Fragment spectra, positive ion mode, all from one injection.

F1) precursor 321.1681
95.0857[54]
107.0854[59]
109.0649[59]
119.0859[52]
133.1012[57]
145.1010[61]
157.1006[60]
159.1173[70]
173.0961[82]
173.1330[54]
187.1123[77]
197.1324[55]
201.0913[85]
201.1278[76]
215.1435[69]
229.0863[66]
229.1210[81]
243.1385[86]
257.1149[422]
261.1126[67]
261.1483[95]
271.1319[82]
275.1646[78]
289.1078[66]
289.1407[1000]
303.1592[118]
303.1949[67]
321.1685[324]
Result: Fragments with one fitting formula: 159.1173 C12H15+, 133.1012 C10H13+, 119.0859 C9H11+, 109.0649 C7H9O+, 107.0854 C8H11+, 95.0857 C7H11+. RT = 8.6 min

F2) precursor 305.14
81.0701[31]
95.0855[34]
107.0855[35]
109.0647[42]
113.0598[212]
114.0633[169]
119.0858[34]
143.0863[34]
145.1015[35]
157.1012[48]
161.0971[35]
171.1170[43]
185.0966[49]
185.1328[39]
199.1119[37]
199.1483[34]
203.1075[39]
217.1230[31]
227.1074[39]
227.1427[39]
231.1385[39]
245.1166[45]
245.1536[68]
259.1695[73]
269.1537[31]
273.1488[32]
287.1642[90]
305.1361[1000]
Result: Fragments with one fitting formula: 171.1170 C13H15+, 143.0863 C11H11+, 119.0858 C9H11+, 113.0598 C6H9O2+, 107.0855 C8H11+, 95.0855 C7H11+, 81.0701 C6H9+. RT = 8.6 min

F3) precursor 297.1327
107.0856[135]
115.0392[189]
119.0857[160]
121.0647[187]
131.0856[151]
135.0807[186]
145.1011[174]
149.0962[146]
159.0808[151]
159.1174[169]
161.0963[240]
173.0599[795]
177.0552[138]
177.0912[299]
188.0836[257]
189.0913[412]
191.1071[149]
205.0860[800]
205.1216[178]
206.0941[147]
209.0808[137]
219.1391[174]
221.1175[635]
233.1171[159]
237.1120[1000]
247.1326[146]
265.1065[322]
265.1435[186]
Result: Fragments with one fitting formula: 159.1174 C12H15+, 149.0962 C10H13O+, 135.0807 C9H11O+, 131.0856 C10H11+, 119.0857 C9H11+, 115.0392 C5H7O3+, 107.0856 C8H11+. RT = 8.7 min

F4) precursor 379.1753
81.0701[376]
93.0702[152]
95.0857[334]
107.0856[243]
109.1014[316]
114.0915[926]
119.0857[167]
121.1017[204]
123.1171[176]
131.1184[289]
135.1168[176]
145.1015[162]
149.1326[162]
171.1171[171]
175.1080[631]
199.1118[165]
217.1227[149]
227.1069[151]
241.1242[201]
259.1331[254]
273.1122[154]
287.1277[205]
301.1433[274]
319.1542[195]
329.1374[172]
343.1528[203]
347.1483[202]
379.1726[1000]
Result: Fragments with one fitting formula: 171.1171 C13H15+, 149.1326 C11H17+, 135.1168 C10H15+, 131.1184 C6H15N2O+, 123.1171 C9H15+, 121.1017 C9H13+, 119.0857 C9H11+, 114.0915 C6H12NO+, 109.1014 C8H13+, 107.0856 C8H11+, 95.0857 C7H11+, 93.0702 C7H9+, 81.0701 C6H9+. RT = 8.6 min

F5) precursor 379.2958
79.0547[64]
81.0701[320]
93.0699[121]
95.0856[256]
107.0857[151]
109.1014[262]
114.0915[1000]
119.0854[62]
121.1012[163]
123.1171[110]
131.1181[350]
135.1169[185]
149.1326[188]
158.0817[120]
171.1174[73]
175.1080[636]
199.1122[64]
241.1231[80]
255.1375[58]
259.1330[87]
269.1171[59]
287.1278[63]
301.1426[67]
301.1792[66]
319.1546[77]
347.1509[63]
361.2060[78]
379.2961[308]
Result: Fragments with one fitting formula: 171.1174 C13H15+, 158.0817 C7H12NO3+, 149.1326 C11H17+, 135.1169 C10H15+, 131.1181 C6H15N2O+, 123.1171 C9H15+, 121.1012 C9H13+, 119.0854 C9H11+, 114.0915 C6H12NO+, 109.1014 C8H13+, 107.0857 C8H11+, 95.0856 C7H11+, 93.0699 C7H9+, 81.0701 C6H9+, 79.0547 C6H7+. RT = 8.6 min

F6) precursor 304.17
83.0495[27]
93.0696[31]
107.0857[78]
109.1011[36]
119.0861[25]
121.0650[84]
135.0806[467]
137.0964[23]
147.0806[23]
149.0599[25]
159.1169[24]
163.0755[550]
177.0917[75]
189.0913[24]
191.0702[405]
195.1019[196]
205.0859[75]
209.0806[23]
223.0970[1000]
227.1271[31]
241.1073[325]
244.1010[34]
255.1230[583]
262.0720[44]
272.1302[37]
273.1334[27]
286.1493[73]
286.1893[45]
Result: Fragments with one fitting formula: 121.0650 C8H9O+, 107.0857 C8H11+. RT = 8.5 min

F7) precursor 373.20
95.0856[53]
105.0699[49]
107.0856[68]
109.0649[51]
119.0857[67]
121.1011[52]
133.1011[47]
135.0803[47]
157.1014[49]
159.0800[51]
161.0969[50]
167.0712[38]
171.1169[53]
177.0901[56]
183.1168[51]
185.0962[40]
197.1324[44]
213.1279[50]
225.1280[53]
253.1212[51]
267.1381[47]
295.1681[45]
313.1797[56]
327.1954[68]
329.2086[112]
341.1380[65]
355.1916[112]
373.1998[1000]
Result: Fragments with one fitting formula: 171.1169 C13H15+, 167.0712 C9H11O3+, 133.1011 C10H13+, 121.1011 C9H13+, 119.0857 C9H11+, 109.0649 C7H9O+, 107.0856 C8H11+, 105.0699 C8H9+, 95.0856 C7H11+. RT = 8.8 min

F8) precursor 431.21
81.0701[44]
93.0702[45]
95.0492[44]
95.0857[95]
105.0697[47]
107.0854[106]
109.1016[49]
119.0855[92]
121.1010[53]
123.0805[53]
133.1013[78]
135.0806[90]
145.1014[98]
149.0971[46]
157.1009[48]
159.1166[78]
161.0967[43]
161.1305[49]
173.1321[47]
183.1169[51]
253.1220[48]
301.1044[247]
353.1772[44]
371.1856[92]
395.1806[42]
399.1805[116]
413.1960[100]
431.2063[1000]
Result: Fragments with one fitting formula: 173.1321 C13H17+, 159.1166 C12H15+, 135.0806 C9H11O+, 133.1013 C10H13+, 123.0805 C8H11O+, 121.1010 C9H13+, 119.0855 C9H11+, 109.1016 C8H13+, 107.0854 C8H11+, 105.0697 C8H9+, 95.0857 C7H11+, 95.0492 C6H7O+, 93.0702 C7H9+, 81.0701 C6H9+. RT = 8.9 min

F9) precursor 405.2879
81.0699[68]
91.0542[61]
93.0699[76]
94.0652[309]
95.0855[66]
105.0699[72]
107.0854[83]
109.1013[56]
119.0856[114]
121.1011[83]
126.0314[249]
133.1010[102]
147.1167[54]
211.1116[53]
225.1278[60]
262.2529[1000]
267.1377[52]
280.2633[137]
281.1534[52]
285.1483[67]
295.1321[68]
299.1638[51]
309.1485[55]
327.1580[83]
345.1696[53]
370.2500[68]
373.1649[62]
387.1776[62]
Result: Fragments with one fitting formula: 147.1167 C11H15+, 133.1010 C10H13+, 121.1011 C9H13+, 119.0856 C9H11+, 109.1013 C8H13+, 107.0854 C8H11+, 105.0699 C8H9+, 95.0855 C7H11+, 94.0652 C6H8N+, 93.0699 C7H9+, 91.0542 C7H7+, 81.0699 C6H9+. RT = 8.7 min

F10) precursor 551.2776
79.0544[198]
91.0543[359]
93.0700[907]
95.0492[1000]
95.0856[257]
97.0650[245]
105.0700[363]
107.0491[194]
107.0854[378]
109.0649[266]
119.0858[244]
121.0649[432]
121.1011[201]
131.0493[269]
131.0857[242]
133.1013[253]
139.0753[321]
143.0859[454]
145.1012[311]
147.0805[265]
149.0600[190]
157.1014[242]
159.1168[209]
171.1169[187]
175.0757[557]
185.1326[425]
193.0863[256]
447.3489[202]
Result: Fragments with one fitting formula: 171.1169 C13H15+, 159.1168 C12H15+, 143.0859 C11H11+, 133.1013 C10H13+, 131.0857 C10H11+, 121.1011 C9H13+, 121.0649 C8H9O+, 119.0858 C9H11+, 109.0649 C7H9O+, 107.0854 C8H11+, 107.0491 C7H7O+, 105.0700 C8H9+, 97.0650 C6H9O+, 95.0856 C7H11+, 95.0492 C6H7O+, 93.0700 C7H9+, 91.0543 C7H7+, 79.0544 C6H7+. Possible markers: 91.0543 (benzyl or tropylium). RT = 8.8 min

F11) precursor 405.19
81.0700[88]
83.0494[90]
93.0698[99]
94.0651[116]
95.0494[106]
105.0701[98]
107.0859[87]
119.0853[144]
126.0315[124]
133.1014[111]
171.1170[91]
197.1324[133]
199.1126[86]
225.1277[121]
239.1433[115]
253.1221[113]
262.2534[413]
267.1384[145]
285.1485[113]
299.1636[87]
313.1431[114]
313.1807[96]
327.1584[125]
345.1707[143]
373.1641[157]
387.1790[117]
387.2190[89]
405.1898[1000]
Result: Fragments with one fitting formula: 171.1170 C13H15+, 133.1014 C10H13+, 119.0853 C9H11+, 107.0859 C8H11+, 105.0701 C8H9+, 95.0494 C6H7O+, 94.0651 C6H8N+, 93.0698 C7H9+, 83.0494 C5H7O+, 81.0700 C6H9+. RT = 8.6 min

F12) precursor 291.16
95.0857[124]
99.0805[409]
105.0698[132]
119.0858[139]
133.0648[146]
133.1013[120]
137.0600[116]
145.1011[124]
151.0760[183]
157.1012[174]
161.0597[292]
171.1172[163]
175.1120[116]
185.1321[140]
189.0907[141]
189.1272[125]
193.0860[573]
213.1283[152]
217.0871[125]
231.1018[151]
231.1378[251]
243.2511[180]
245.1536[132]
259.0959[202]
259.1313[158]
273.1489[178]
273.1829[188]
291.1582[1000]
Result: Fragments with one fitting formula: 171.1172 C13H15+, 151.0760 C9H11O2+, 133.1013 C10H13+, 119.0858 C9H11+, 105.0698 C8H9+, 99.0805 C6H11O+, 95.0857 C7H11+. RT = 8.9 min

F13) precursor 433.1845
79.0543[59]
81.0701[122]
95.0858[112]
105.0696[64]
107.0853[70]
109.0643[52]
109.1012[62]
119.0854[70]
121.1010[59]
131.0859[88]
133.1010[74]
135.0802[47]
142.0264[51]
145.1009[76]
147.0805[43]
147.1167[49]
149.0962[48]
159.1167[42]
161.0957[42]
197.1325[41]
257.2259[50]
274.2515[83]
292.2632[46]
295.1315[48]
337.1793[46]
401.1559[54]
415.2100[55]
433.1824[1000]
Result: Fragments with one fitting formula: 159.1167 C12H15+, 149.0962 C10H13O+, 147.1167 C11H15+, 133.1010 C10H13+, 131.0859 C10H11+, 121.1010 C9H13+, 119.0854 C9H11+, 109.1012 C8H13+, 107.0853 C8H11+, 105.0696 C8H9+, 95.0858 C7H11+, 81.0701 C6H9+, 79.0543 C6H7+. RT = 8.7 min

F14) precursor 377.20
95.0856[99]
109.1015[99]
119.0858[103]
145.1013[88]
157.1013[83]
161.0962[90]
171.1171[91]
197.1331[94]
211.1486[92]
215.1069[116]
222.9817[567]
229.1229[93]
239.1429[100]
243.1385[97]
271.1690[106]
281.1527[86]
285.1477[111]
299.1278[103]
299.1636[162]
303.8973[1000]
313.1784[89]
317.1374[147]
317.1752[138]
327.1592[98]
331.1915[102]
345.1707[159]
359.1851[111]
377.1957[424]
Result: Fragments with one fitting formula: 171.1171 C13H15+, 119.0858 C9H11+, 109.1015 C8H13+, 95.0856 C7H11+. RT = 8.9 min

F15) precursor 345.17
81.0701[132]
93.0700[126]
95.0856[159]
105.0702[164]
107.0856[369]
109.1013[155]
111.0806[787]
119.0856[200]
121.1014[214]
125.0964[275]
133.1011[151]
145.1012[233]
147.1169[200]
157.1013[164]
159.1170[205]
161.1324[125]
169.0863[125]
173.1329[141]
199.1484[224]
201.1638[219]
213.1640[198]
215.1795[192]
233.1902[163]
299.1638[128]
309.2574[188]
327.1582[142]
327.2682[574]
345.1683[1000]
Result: Fragments with one fitting formula: 173.1329 C13H17+, 161.1324 C12H17+, 159.1170 C12H15+, 147.1169 C11H15+, 133.1011 C10H13+, 125.0964 C8H13O+, 121.1014 C9H13+, 119.0856 C9H11+, 111.0806 C7H11O+, 109.1013 C8H13+, 107.0856 C8H11+, 105.0702 C8H9+, 95.0856 C7H11+, 93.0700 C7H9+, 81.0701 C6H9+. RT = 8.6 min

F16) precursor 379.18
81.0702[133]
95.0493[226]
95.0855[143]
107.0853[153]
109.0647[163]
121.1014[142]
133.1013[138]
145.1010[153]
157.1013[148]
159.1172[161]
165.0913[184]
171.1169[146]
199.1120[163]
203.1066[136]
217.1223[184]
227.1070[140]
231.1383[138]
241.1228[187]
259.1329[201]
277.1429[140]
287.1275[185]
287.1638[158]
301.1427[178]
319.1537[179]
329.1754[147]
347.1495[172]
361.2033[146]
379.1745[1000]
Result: Probably not a sample metabolite as such: calcium adduct ion, CaC16H34NO4Cl+. RT = 8.7 min

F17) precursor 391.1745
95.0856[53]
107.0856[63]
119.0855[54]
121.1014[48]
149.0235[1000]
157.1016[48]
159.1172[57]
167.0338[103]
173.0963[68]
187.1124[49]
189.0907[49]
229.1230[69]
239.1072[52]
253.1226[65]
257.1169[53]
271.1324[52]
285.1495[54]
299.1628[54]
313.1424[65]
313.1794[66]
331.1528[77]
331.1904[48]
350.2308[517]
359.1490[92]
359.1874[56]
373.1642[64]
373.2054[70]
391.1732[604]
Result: Fragments with one fitting formula: 159.1172 C12H15+, 119.0855 C9H11+, 107.0856 C8H11+, 95.0856 C7H11+. RT = 8.9 min

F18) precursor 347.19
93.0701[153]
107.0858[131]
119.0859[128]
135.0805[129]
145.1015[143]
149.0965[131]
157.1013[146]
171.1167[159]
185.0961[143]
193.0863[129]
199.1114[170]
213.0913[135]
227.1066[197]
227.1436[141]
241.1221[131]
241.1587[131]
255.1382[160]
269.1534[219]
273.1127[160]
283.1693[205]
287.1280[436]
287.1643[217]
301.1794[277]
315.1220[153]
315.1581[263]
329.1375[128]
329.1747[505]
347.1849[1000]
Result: Probably not a sample metabolite as such: calcium adduct ion, CaC16H34NO2Cl+. RT = 8.7 min

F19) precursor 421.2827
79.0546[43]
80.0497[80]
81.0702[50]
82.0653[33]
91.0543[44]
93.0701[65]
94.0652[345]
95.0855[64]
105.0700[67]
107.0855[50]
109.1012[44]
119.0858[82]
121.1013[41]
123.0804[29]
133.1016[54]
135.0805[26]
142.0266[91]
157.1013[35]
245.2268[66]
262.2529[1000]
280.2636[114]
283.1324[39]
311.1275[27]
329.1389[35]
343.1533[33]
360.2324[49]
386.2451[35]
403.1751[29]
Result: Fragments with one fitting formula: 133.1016 C10H13+, 119.0858 C9H11+, 105.0700 C8H9+, 95.0855 C7H11+, 94.0652 C6H8N+, 93.0701 C7H9+, 80.0497 C5H6N+. RT = 8.7 min

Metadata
Source given for the study: environmental samples
MS platform: Q Exactive
This injection: method: C18 reverse phase, positive ESI, Q Exactive; extract: PPL solid-phase extraction, methanol elution; latitude and longitude as deposited: 34.85 N, 121.53 W; material: seawater dissolved organic matter
Study: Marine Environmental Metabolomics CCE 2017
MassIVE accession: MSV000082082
